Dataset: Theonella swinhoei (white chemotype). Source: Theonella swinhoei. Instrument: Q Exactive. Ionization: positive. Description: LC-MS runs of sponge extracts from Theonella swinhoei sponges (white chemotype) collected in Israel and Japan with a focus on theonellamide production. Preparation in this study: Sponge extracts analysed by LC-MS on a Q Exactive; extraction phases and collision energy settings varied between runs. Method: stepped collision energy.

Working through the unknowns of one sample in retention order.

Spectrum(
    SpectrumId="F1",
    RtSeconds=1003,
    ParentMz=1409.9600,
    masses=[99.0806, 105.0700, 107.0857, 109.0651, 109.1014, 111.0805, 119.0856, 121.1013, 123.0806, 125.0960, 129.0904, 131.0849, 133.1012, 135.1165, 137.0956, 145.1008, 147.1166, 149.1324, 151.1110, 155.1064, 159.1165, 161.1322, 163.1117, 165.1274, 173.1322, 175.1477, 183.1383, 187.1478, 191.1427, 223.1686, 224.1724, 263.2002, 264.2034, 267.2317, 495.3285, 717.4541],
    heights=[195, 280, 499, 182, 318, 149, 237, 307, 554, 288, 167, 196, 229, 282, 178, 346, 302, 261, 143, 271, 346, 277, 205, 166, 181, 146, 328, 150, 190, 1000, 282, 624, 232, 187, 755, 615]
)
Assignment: Small ions: 119.0856 C9H11+, 109.1014 C8H13+, 109.0651 C7H9O+, 107.0857 C8H11+, 105.0700 C8H9+, 99.0806 C6H11O+.

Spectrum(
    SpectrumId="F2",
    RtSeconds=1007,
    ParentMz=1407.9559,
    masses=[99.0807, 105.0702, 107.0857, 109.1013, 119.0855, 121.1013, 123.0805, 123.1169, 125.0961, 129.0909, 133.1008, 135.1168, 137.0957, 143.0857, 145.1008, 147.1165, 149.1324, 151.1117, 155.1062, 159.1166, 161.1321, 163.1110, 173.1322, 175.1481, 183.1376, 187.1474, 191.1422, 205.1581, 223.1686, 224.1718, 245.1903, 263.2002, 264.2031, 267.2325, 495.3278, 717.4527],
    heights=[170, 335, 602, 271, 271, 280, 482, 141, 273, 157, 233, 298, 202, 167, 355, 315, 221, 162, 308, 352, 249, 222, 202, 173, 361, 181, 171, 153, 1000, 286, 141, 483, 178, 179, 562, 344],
    assignment=["C6H11O+", "C8H9+", "C8H11+", "C8H13+", "C9H11+", "", "", "C9H15+", "", "C7H13O2+", "", "", "C9H13O+", "C11H11+", "", "", "", "C10H15O+", "", "", "", "", "", "", "", "", "", "", "", "", "C17H25O+", "", "", "", "", ""]
)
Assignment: Tentative composition C78H135O21+. This ion alone may not settle the call.

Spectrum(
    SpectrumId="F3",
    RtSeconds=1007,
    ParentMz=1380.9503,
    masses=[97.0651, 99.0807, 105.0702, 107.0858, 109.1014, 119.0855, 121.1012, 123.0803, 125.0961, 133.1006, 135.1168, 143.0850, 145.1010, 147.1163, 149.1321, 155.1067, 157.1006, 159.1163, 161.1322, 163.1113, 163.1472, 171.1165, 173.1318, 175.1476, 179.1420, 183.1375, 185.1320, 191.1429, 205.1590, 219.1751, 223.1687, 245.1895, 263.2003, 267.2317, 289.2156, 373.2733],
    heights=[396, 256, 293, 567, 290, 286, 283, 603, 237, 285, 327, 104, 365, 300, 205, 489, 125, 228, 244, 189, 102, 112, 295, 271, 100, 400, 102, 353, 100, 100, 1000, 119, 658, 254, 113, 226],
    assignment=["C6H9O+", "C6H11O+", "C8H9+", "C8H11+", "C8H13+", "C9H11+", "", "", "", "", "", "", "", "", "", "", "", "", "", "", "", "C13H15+", "", "", "", "", "", "", "C14H21O+", "C15H23O+", "", "", "", "", "", ""]
)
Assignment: Tentative composition C76H134NO20+.

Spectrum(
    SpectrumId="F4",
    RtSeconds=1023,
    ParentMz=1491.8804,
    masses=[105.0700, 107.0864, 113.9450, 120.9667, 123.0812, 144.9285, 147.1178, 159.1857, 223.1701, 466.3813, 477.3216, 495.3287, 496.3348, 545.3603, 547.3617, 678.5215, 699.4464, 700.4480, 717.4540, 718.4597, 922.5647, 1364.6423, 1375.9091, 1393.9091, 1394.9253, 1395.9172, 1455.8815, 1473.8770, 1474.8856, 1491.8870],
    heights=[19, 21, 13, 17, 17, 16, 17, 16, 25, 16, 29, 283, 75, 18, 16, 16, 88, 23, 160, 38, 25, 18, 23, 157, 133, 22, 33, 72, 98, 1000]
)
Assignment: Mass differences fit H2O to 1473.8770, H3PO4 to 1393.9091. Small ions: 159.1857 C9H23N2+, 107.0864 C8H11+, 105.0700 C8H9+.

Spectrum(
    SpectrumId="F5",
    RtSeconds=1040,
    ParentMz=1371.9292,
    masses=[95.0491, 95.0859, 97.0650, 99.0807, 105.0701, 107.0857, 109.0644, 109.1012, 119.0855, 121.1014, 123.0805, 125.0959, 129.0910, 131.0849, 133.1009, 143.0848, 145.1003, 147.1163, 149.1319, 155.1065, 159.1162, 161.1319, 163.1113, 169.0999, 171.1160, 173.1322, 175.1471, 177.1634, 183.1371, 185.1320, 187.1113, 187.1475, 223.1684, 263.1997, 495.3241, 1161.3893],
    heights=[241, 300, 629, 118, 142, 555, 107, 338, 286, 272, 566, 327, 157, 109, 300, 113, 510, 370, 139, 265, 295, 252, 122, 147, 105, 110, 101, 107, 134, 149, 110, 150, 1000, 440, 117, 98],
    assignment=["C6H7O+", "C7H11+", "C6H9O+", "C6H11O+", "C8H9+", "C8H11+", "C7H9O+", "C8H13+", "C9H11+", "", "", "", "C7H13O2+", "", "", "", "", "", "", "", "", "", "", "", "", "", "", "", "", "", "", "", "", "", "", ""]
)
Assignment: Tentative composition C78H131O19+. This ion alone may not settle the call.

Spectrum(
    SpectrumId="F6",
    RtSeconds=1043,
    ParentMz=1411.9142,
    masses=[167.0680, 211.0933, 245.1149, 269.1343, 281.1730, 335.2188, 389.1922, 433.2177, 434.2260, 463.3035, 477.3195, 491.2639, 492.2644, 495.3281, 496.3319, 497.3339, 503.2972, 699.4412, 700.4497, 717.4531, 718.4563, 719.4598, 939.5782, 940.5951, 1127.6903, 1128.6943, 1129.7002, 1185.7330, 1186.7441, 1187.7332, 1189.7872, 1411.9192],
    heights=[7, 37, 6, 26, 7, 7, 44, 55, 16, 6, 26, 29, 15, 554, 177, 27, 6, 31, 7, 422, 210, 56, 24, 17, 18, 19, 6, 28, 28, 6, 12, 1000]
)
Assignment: Tentative composition C78H132NaO20+.

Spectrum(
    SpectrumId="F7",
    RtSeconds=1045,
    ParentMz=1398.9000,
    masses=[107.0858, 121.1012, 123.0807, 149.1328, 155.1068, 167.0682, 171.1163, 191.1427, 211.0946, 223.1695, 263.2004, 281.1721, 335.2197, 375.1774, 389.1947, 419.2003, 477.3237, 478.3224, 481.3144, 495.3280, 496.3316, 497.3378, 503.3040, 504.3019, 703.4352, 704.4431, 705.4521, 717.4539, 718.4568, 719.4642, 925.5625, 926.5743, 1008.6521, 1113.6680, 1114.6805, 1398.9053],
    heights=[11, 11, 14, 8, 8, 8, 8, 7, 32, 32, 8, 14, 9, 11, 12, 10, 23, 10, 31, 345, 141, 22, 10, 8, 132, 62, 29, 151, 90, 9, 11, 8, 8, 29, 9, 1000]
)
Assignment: Tentatively swinholide B, COC1CC(C)OC(CCC(C)C(O)C(C)C2OC(=O)C=CC(C)=CCC(O)CC3C=CCC(CC(OC)C(C)C(O)CC(O)C(C)C(C(C)C(O)C(C)CCC4CC(OC)CC(C)O4)OC(=O)C=CC(C)=CCC(O)CC4C=CCC(CC(OC)CC(O)CC(O)C2C)O4)O3)C1 or a related isomer (C77H130O20, [M+Na]+). What was isolated is the M+1 isotope of that ion.

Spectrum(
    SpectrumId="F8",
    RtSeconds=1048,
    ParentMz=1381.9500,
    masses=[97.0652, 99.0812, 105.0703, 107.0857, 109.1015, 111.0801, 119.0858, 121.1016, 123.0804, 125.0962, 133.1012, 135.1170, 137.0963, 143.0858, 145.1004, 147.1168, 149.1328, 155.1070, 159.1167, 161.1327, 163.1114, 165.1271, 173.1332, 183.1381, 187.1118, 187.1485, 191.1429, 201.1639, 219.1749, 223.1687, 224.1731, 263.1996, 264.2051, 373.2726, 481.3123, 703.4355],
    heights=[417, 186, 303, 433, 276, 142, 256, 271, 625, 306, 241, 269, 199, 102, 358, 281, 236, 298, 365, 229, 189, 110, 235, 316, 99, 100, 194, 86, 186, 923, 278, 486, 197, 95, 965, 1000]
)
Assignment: Ion C76H134NO20+, likely [M+NH4]+ of C76H130O20; structure open. What was isolated is the M+1 isotope of that ion.
